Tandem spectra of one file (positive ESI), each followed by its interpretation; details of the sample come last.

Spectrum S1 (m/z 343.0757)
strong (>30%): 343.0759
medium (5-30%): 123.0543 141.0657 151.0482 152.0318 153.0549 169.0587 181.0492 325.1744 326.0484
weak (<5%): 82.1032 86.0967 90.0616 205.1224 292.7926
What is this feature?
Precursor loses NH3 to 326.0484. By mass alone: 153.0549 C8H9O3+, 141.0657 C6H9N2O2+, 86.0967 C5H12N+. Formula candidates: C11H16N2NaO9+ 0.30. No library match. It comes off at 131 s.

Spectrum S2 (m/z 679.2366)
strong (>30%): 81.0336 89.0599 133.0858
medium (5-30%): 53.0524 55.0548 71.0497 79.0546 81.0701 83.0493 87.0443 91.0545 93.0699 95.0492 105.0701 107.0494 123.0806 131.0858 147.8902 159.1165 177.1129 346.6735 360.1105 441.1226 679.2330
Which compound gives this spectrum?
By mass alone: 159.1165 C12H15+, 133.0858 C6H13O3+, 131.0858 C10H11+, 123.0806 C8H11O+, 107.0494 C7H7O+, 105.0701 C8H9+, 95.0492 C6H7O+, 93.0699 C7H9+, 91.0545 C7H7+, 89.0599 C4H9O2+, 87.0443 C4H7O2+, 83.0493 C5H7O+, 81.0701 C6H9+, 81.0336 C5H5O+, 79.0546 C6H7+, 71.0497 C4H7O+. Formula candidates: C34H40NaO13+ 0.20; C36H39O13+ 0.11. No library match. It comes off at 209 s.

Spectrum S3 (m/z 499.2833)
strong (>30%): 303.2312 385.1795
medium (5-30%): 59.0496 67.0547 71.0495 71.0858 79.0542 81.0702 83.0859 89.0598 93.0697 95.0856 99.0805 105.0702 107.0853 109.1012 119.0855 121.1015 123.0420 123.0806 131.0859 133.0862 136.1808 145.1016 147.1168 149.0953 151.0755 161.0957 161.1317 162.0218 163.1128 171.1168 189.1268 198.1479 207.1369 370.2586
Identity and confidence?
Formula candidates: C25H43N2O6S+ 0.66. Assuming C25H43N2O6S+: assigned ions: 385.1795 C18H29N2O5S+, 370.2586 C20H36NO5+, 303.2312 C20H31O2+, 189.1268 C13H17O+, 171.1168 C13H15+, 163.1128 C11H15O+, 162.0218 C5H8NO3S+, 161.1317 C12H17+, 161.0957 C11H13O+, 151.0755 C9H11O2+, 149.0953 C10H13O+, 147.1168 C11H15+, 145.1016 C11H13+, 131.0859 C10H11+, 123.0806 C8H11O+, 121.1015 C9H13+, 119.0855 C9H11+, 109.1012 C8H13+, 107.0853 C8H11+, 105.0702 C8H9+, 99.0805 C6H11O+, 95.0856 C7H11+, 93.0697 C7H9+, 83.0859 C6H11+, 81.0702 C6H9+, 79.0542 C6H7+, 71.0858 C5H11+, 71.0495 C4H7O+, 67.0547 C5H7+, 59.0496 C3H7O+. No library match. It comes off at 246 s.

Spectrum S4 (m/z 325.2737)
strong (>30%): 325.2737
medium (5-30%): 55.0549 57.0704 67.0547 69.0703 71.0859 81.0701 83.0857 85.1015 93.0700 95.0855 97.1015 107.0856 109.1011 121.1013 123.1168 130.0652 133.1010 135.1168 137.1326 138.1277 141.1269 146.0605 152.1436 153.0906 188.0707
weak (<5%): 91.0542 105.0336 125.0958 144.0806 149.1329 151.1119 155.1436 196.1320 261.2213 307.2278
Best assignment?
Best ion formula, uncertain: C20H37O3+. Estimated probability 0.85. It comes off at 304 s.
Peak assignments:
55.0549 C4H7+
57.0704 C4H9+
67.0547 C5H7+
69.0703 C5H9+
71.0859 C5H11+
81.0701 C6H9+
83.0857 C6H11+
85.1015 C6H13+
91.0542 C7H7+
93.0700 C7H9+
95.0855 C7H11+
97.1015 C7H13+
105.0336 C7H5O+
107.0856 C8H11+
109.1011 C8H13+
121.1013 C9H13+
123.1168 C9H15+
125.0958 C8H13O+
133.1010 C10H13+ (C10H24O3 lost)
135.1168 C10H15+ (C10H22O3 lost)
137.1326 C10H17+ (C10H20O3 lost)
141.1269 C9H17O+ (C11H20O2 lost)
149.1329 C11H17+ (C9H20O3 lost)
151.1119 C10H15O+ (C10H22O2 lost)
153.0906 C9H13O2+ (C11H24O lost)
155.1436 C10H19O+ (C10H18O2 lost)
261.2213 C18H29O+ (C2H8O2 lost)
325.2737 precursor

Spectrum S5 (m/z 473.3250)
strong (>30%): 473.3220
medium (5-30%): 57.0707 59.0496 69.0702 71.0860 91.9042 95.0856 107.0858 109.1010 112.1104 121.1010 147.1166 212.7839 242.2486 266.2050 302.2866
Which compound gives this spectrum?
Best ion formula, uncertain: C24H50KO6+. Another ion of the same compound would help confirm this. Estimated probability 0.67. It comes off at 387 s.
Peak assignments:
57.0707 C4H9+
59.0496 C3H7O+
69.0702 C5H9+
71.0860 C5H11+
95.0856 C7H11+
107.0858 C8H11+
109.1010 C8H13+
121.1010 C9H13+
147.1166 C11H15+
473.3220 precursor

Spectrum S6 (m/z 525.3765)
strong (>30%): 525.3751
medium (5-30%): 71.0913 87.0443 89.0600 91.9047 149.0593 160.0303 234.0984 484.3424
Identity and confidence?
By mass alone: 89.0600 C4H9O2+, 87.0443 C4H7O2+. No formula scored well. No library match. It comes off at 394 s.

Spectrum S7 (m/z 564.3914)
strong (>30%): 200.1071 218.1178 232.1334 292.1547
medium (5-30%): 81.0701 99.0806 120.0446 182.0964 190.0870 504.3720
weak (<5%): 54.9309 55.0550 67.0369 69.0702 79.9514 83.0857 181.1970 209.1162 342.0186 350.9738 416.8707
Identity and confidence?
By mass alone: 99.0806 C6H11O+, 81.0701 C6H9+. Formula candidates: C32H54NO7+ 0.21. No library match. It comes off at 415 s.

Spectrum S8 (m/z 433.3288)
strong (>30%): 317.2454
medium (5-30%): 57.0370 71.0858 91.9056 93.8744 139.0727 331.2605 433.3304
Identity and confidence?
By mass alone: 71.0858 C5H11+. Formula candidates: C25H46NaO4+ 0.17. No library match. It comes off at 450 s.

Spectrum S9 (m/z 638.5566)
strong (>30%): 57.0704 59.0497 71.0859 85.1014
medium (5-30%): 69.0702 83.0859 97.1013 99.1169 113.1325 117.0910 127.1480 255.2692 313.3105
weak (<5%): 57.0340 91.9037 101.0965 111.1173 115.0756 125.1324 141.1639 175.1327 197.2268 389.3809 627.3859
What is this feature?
C35H76NO8+; most likely C35H72O8 as [M+NH4]+. No structure assigned. Likely class: Organooxygen compounds. Estimated probability 0.89. It comes off at 466 s.
Possible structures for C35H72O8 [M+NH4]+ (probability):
CCCCCCCCCCCCCCOCC(C)OCC(C)OCC(C)OCC(C)OCC(C)OCC(C)OCC(C)O (in silico), p=16%
other, p=84%
Peak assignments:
57.0340 C3H5O+
57.0704 C4H9+
59.0497 C3H7O+
69.0702 C5H9+
71.0859 C5H11+
83.0859 C6H11+
85.1014 C6H13+
97.1013 C7H13+
99.1169 C7H15+
111.1173 C8H15+
113.1325 C8H17+
117.0910 C6H13O2+
125.1324 C9H17+
127.1480 C9H19+
141.1639 C10H21+
175.1327 C9H19O3+
197.2268 C14H29+
255.2692 C17H35O+
313.3105 C20H41O2+

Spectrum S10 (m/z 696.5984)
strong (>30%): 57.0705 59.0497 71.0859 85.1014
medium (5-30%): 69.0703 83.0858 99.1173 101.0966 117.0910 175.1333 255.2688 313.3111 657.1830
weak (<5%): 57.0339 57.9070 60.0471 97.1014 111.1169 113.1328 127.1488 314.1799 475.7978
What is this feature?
By mass alone: 117.0910 C6H13O2+, 101.0966 C6H13O+, 99.1173 C7H15+, 85.1014 C6H13+, 83.0858 C6H11+, 71.0859 C5H11+, 69.0703 C5H9+, 59.0497 C3H7O+, 57.0705 C4H9+. No formula scored well. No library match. It comes off at 471 s.

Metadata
Species: Homo sapiens
Acquired on: Q Exactive
Sample: clinical group: Staphylococcus aureus device infection; treatment: bacteriophage therapy with antibiotics; time: day 1; extract: ethanol-water (1:1); method: C18 reverse phase, positive ESI, Q Exactive; material: skin swab
Data set: Bacteriophage
